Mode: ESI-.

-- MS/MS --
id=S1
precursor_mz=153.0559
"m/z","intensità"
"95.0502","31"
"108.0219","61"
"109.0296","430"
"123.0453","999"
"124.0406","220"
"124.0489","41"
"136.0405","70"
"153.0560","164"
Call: Tentatively Hydroxytyrosol, OCCc1ccc(O)c(O)c1 (C8H10O3, [M-H]-). Estimated probability 0.67. Energy setting: 27.5.
Peak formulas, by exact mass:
153.0560 C8H9O3- precursor
123.0453 C7H7O2- (loss of CH2O)
109.0296 C6H5O2- (loss of C2H4O)
Possible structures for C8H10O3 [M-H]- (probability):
Hydroxytyrosol, OCCc1ccc(O)c(O)c1 0.67
5-hydroxy-2-oxabicyclo[3.3.1]non-7-en-6-one, O=C1C=CC2CC1(O)CCO2 0.06
4-hydroxy-4-(2-hydroxyethyl)cyclohexa-2,5-dien-1-one, O=C1C=CC(O)(CCO)C=C1 0.04
not listed 0.23

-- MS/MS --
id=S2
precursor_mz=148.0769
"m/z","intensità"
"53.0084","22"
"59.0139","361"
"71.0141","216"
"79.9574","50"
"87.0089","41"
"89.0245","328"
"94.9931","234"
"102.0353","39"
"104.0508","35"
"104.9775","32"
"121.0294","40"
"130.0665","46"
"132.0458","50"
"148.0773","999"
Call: The ion is C9H10NO-. Some main peaks are unassigned, so the spectrum may be mixed. Energy setting: 27.5.

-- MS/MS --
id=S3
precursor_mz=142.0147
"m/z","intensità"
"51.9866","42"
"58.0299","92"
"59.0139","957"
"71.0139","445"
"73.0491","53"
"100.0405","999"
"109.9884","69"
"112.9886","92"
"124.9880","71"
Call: The ion is C5H4NO4-. Estimated probability 0.95. Energy setting: 27.5.
Peak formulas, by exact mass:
112.9886 C4HO4- (loss of CH3N)
109.9884 C4NO3- (loss of CH4O)
71.0139 C3H3O2- (loss of C2HNO2)
59.0139 C2H3O2- (loss of C3HNO2)
58.0299 C2H4NO- (loss of C3O3)

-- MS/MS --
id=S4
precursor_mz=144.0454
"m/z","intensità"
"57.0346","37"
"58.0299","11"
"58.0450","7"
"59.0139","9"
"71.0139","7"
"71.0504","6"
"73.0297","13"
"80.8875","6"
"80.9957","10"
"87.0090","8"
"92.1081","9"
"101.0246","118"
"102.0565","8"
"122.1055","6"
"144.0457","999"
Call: Best ion formula, uncertain: C9H6NO-. Energy setting: 27.5.

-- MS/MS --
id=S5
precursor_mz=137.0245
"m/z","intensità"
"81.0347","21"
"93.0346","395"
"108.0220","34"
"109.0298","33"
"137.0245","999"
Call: Tentatively Salicylic acid, O=C(O)c1ccccc1O (C7H6O3, [M-H]-). Estimated probability 0.51. Energy setting: 27.5.
Peak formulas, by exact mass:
137.0245 C7H5O3- precursor
109.0298 C6H5O2- (loss of CO)
93.0346 C6H5O- (loss of CO2)
81.0347 C5H5O- (loss of C2O2)
Possible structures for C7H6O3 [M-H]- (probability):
Salicylic acid, O=C(O)c1ccccc1O 0.51
4-Hydroxybenzoic acid, O=C(O)c1ccc(O)cc1 0.14
O=C(O)C1=CC(=CO)C=C1 0.07
3-hydroxybenzoic acid, O=C(O)c1cccc(O)c1 0.06
not listed 0.22

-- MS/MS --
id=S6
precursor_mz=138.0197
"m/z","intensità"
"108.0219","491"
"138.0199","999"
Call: Ion C6H4NO3-, likely [M-H]- of C6H5NO3; structure open. Energy setting: 27.5.

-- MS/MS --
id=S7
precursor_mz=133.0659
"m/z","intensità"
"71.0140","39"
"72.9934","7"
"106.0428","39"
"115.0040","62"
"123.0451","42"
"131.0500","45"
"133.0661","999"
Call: Ion C9H9O-, likely [M-H]- of C9H10O; structure open. Energy setting: 27.5.

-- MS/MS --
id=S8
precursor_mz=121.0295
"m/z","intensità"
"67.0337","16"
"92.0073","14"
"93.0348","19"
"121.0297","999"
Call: Ion C7H5O2-, likely [M-H]- of C7H6O2; structure open. Energy setting: 27.5.

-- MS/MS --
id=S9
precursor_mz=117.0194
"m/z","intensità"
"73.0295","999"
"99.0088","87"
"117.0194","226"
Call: [M-H]- of C4H6O4, probably Succinic acid, O=C(O)CCC(=O)O. Estimated probability 0.72. Energy setting: 27.5.
Peak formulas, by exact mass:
117.0194 C4H5O4- precursor
99.0088 C4H3O3- (loss of H2O)
73.0295 C3H5O2- (loss of CO2)
Possible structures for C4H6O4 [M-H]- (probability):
Succinic acid, O=C(O)CCC(=O)O 0.72
not listed 0.28

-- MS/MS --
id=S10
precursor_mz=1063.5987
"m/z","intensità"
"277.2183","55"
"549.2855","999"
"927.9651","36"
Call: Best ion formula, uncertain: C60H87O16-. Some main peaks are unassigned, so the spectrum may be mixed. Energy setting: 27.5.

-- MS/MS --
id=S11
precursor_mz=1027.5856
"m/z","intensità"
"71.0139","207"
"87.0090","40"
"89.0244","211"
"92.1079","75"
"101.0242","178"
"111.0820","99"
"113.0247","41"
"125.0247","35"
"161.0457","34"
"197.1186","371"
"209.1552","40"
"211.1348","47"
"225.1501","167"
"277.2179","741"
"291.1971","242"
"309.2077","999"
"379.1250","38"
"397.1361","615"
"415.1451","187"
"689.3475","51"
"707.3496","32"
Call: By mass alone: 111.0820 C7H11O-, 101.0242 C4H5O3-, 89.0244 C3H5O3-, 71.0139 C3H3O2-. Energy setting: 27.5.

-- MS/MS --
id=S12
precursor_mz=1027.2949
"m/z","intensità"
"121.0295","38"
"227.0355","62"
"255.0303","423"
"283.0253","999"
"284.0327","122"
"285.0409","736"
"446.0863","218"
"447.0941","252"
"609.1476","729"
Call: Ion C45H55O27-, likely [M-H]- of C45H56O27; structure open. Estimated probability 0.81. Energy setting: 27.5.
Peak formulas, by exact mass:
609.1476 C27H29O16-
447.0941 C21H19O11-
446.0863 C21H18O11-•
285.0409 C15H9O6-
284.0327 C15H8O6-•
227.0355 C13H7O4-

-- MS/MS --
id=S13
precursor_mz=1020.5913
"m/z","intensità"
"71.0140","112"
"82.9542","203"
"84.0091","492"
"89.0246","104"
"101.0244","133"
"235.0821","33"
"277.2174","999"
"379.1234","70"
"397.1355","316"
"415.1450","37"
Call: By mass alone: 101.0244 C4H5O3-, 89.0246 C3H5O3-, 84.0091 C3H2NO2-, 71.0140 C3H3O2-. Energy setting: 27.5.

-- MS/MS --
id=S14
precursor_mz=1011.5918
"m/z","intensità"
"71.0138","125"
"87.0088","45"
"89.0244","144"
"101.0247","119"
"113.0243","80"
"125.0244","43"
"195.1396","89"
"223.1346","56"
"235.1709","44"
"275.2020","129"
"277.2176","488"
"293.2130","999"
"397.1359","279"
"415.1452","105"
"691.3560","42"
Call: By mass alone: 113.0243 C5H5O3-, 101.0247 C4H5O3-, 89.0244 C3H5O3-, 71.0138 C3H3O2-. Energy setting: 27.5.

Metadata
Organism listed for the study: Prunus persica
Acquired on: Q Exactive
Data set: Reference metabolome of Prunus persica, several tissues, redundant spectra removed
